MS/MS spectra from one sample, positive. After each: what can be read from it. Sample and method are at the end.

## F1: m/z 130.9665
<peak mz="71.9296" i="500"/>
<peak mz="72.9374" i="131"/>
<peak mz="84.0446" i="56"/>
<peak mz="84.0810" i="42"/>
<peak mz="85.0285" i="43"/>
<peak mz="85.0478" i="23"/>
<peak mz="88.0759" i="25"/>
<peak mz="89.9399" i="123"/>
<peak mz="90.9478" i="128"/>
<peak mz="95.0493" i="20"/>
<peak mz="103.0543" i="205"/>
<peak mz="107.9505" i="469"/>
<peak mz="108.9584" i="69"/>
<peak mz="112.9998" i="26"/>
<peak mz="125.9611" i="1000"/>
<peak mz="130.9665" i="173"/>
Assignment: Reads as inorganic or metal-containing ion. Retention time: 352 s.

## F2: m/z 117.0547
<peak mz="71.0495" i="1000"/> <C4H7O+ (loss of CH2O2)>
<peak mz="71.9298" i="59"/>
<peak mz="72.9375" i="89"/>
<peak mz="73.0288" i="560"/> <C3H5O2+ (loss of C2H4O)>
<peak mz="75.0445" i="51"/> <C3H7O2+ (loss of C2H2O)>
<peak mz="76.9333" i="97"/>
<peak mz="81.0338" i="188"/> <C5H5O+ (loss of 2 H2O)>
<peak mz="90.9480" i="86"/>
<peak mz="91.0546" i="48"/>
<peak mz="94.9437" i="72"/>
<peak mz="97.0078" i="56"/>
<peak mz="98.9754" i="53"/>
<peak mz="98.9843" i="126"/>
<peak mz="99.0442" i="698"/> <C5H7O2+ (loss of H2O)>
<peak mz="108.9586" i="53"/>
<peak mz="111.9569" i="55"/>
<peak mz="115.0545" i="80"/>
<peak mz="117.0547" i="431"/> <precursor>
Assignment: Ion C5H9O3+, likely [M+H]+ of C5H8O3; structure open. Retention time: 337 s.

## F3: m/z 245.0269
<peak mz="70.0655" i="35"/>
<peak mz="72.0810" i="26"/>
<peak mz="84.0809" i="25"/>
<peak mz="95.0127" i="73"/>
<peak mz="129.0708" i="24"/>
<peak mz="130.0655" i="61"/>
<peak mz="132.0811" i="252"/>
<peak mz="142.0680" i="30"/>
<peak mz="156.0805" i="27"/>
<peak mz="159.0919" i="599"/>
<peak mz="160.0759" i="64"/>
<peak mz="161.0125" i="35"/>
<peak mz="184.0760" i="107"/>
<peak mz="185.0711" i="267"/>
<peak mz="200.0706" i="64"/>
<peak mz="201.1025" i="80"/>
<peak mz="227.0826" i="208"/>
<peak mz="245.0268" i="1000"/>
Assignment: Ion formula probably C7H10NaO8+. Another ion of the same compound would help confirm this. Much of the strong signal is not assigned to this ion. Retention time: 349 s.

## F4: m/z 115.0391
<peak mz="70.0656" i="30"/>
<peak mz="71.0132" i="17"/>
<peak mz="72.9376" i="16"/>
<peak mz="73.0287" i="27"/> <C3H5O2+ (loss of C2H2O)>
<peak mz="73.9380" i="16"/>
<peak mz="74.9379" i="42"/>
<peak mz="85.0285" i="33"/> <C4H5O2+ (loss of CH2O)>
<peak mz="87.0078" i="279"/> <C3H3O3+ (loss of C2H4)>
<peak mz="87.0442" i="568"/> <C4H7O2+ (loss of CO)>
<peak mz="88.9685" i="42"/>
<peak mz="90.9478" i="29"/>
<peak mz="92.9482" i="57"/>
<peak mz="97.0285" i="97"/> <C5H5O2+ (loss of H2O)>
<peak mz="97.0649" i="12"/>
<peak mz="98.0602" i="13"/>
<peak mz="108.9585" i="16"/>
<peak mz="110.9587" i="31"/>
<peak mz="115.0391" i="1000"/> <precursor>
Assignment: Ion C5H7O3+, likely [M+H]+ of C5H6O3; structure open. Retention time: 355 s.
Ranked candidates for C5H6O3 [M+H]+: 0.10 2,3-dihydro-1,4-dioxepin-5-one, O=C1C=COCCO1; 0.03 2H-pyran-4,5-diol, OC1=CCOC=C1O; 0.87 none of these

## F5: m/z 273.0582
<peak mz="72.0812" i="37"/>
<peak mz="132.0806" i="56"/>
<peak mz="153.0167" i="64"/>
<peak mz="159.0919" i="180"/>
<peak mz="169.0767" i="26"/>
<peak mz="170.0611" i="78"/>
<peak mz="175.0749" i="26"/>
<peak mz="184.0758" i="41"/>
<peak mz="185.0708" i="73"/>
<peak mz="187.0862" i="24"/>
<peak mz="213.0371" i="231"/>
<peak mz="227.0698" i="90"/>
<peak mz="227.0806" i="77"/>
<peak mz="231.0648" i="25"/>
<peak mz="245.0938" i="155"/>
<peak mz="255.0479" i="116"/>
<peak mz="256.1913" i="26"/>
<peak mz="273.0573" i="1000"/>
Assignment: Ion C9H14NaO8+, likely [M+Na]+ of C9H14O8; structure open. Retention time: 338 s.

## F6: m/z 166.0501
<peak mz="80.0496" i="19"/> <C5H6N+ (loss of C3H2O3)>
<peak mz="95.0493" i="108"/> <C6H7O+ (loss of C2HNO2)>
<peak mz="103.0543" i="22"/>
<peak mz="106.0733" i="38"/>
<peak mz="108.0446" i="31"/> <C6H6NO+ (loss of C2H2O2)>
<peak mz="110.0602" i="147"/> <C6H8NO+ (loss of C2O2)>
<peak mz="120.0809" i="311"/>
<peak mz="122.0600" i="51"/> <C7H8NO+ (loss of CO2)>
<peak mz="123.0442" i="50"/> <C7H7O2+ (loss of HNCO)>
<peak mz="124.0760" i="22"/>
<peak mz="134.0684" i="64"/>
<peak mz="136.0759" i="21"/>
<peak mz="138.0549" i="65"/> <C7H8NO2+ (loss of CO)>
<peak mz="138.0637" i="19"/>
<peak mz="138.0912" i="31"/>
<peak mz="148.0756" i="44"/>
<peak mz="151.0265" i="64"/> <C7H5NO3+•>
<peak mz="166.0500" i="1000"/> <precursor>
Assignment: Ion C8H8NO3+, likely [M+H]+ of C8H7NO3; structure open. Retention time: 359 s.
Ranked candidates for C8H7NO3 [M+H]+: 0.44 Coixol, COc1ccc2nc(O)oc2c1; 0.11 5-methoxy-3H-1,3-benzoxazol-2-one, COc1ccc2oc(=O)[nH]c2c1; 0.45 none of these

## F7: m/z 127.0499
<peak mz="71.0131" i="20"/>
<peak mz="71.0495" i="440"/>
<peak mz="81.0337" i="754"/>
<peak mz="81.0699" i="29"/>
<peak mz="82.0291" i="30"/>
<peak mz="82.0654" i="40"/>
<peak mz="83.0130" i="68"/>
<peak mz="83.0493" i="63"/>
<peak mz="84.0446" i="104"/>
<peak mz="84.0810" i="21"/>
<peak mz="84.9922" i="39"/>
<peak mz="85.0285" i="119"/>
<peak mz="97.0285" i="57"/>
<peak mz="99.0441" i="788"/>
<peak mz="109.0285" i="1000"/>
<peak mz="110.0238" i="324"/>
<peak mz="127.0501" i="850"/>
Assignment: Composition C5H7N2O2+; not identified further. Retention time: 356 s.

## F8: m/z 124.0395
<peak mz="79.0546" i="25"/>
<peak mz="80.0497" i="80"/> <C5H6N+ (loss of CO2)>
<peak mz="81.0574" i="18"/>
<peak mz="81.0702" i="15"/>
<peak mz="82.0655" i="12"/>
<peak mz="96.0445" i="102"/> <C5H6NO+ (loss of CO)>
<peak mz="96.0809" i="58"/>
<peak mz="98.0123" i="8"/>
<peak mz="106.0655" i="18"/>
<peak mz="109.0524" i="9"/>
<peak mz="112.0396" i="61"/>
<peak mz="124.0395" i="1000"/> <precursor>
Assignment: Ion formula probably C6H6NO2+. Possibly formed in the source. Retention time: 346 s.

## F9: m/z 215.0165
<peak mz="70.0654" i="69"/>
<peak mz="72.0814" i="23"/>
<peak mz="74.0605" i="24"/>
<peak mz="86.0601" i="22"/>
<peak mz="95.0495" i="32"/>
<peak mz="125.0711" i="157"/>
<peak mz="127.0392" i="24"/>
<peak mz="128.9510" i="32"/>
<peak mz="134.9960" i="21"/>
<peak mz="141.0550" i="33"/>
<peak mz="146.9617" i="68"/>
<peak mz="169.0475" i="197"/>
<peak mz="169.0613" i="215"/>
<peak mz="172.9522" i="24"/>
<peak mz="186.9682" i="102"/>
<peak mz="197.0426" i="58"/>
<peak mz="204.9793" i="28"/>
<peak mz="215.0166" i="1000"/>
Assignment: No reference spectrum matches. No confident formula. Retention time: 339 s.

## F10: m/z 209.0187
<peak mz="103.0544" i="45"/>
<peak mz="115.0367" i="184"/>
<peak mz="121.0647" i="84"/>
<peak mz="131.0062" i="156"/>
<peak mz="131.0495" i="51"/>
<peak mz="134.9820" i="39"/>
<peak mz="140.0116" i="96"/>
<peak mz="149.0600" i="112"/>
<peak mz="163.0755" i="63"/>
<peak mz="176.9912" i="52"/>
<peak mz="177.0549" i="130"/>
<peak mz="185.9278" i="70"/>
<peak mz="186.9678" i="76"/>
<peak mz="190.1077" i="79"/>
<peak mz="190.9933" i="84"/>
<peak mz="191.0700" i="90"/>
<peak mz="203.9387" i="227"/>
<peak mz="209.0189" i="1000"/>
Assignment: Composition C4H11NaO6P+; not identified further. This scan alone may not settle the call. Retention time: 360 s.

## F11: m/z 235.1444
<peak mz="72.0811" i="209"/> <C4H10N+>
<peak mz="89.1075" i="164"/> <C4H13N2+>
<peak mz="91.0543" i="34"/>
<peak mz="119.0493" i="132"/> <C8H7O+>
<peak mz="147.0442" i="1000"/> <C9H7O2+ (loss of C4H12N2)>
<peak mz="161.0601" i="37"/>
<peak mz="189.0550" i="47"/>
<peak mz="218.1179" i="75"/> <C13H16NO2+ (loss of NH3)>
<peak mz="235.1450" i="97"/> <precursor>
Assignment: [M+H]+ of C13H18N2O2; probably Coumaroyl putrescin, NCCCCNC(=O)C=Cc1ccc(O)cc1 or a near isomer. Likely class: Cinnamic acids and derivatives. Retention time: 351 s.
Ranked candidates for C13H18N2O2 [M+H]+: 0.45 Coumaroyl putrescin, NCCCCNC(=O)C=Cc1ccc(O)cc1; 0.55 none of these

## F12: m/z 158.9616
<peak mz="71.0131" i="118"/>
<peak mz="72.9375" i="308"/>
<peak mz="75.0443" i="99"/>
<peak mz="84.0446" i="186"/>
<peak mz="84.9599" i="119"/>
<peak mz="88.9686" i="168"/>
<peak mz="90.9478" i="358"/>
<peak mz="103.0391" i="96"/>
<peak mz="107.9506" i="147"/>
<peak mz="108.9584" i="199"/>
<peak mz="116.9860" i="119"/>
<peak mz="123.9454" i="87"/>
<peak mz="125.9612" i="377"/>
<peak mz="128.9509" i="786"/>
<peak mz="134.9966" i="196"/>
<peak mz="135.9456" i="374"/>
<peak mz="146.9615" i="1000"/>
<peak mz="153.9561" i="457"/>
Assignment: Reads as inorganic or metal-containing ion. Retention time: 341 s.

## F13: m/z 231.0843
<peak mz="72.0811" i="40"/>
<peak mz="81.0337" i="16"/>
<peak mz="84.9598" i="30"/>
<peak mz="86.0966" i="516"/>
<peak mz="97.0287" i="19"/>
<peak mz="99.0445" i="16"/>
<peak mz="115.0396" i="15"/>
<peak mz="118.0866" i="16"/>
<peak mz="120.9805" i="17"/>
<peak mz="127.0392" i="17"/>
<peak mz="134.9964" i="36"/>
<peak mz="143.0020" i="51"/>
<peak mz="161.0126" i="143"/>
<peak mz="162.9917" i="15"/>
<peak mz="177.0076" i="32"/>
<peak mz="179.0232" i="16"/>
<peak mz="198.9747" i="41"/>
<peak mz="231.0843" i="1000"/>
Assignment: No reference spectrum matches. No confident formula. Low-mass fragments fit 72.0811 C4H10N+. Retention time: 358 s.

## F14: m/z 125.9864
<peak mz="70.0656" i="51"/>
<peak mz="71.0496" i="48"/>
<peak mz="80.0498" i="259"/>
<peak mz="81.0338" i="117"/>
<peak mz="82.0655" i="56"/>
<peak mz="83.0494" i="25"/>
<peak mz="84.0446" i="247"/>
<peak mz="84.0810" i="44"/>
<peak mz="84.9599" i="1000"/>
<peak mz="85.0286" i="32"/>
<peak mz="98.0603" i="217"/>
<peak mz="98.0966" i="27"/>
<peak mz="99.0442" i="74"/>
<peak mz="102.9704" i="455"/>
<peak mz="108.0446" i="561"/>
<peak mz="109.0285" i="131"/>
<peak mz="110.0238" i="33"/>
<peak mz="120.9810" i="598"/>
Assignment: Reads as calcium adduct ion (CaC3H4NO2+). Retention time: 374 s.

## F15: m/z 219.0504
<peak mz="71.0132" i="222"/> <C3H3O2+>
<peak mz="75.0444" i="452"/> <C3H7O2+>
<peak mz="84.0446" i="22"/>
<peak mz="85.0285" i="22"/>
<peak mz="87.0443" i="206"/> <C4H7O2+>
<peak mz="89.0234" i="87"/> <C3H5O3+>
<peak mz="103.0391" i="709"/> <C4H7O3+>
<peak mz="131.0341" i="123"/> <C5H7O4+ (loss of C3H4O3)>
<peak mz="131.0494" i="22"/>
<peak mz="159.0291" i="1000"/> <C6H7O5+ (loss of C2H4O2)>
<peak mz="177.0076" i="42"/>
<peak mz="187.0241" i="116"/> <C7H7O6+ (loss of CH4O)>
<peak mz="191.0688" i="45"/>
<peak mz="195.0182" i="28"/>
<peak mz="200.1285" i="32"/>
<peak mz="201.0550" i="45"/>
<peak mz="219.0474" i="94"/>
Assignment: Ion C8H11O7+, likely [M+H]+ of C8H10O7; structure open. Retention time: 360 s.

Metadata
Study organism: Solanum lycopersicum
MS platform: Q Exactive
Extract: methanol-water (1:1)
Method: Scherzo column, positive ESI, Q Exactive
Material: soil
Study: Tomato Endophyte Positive Mode
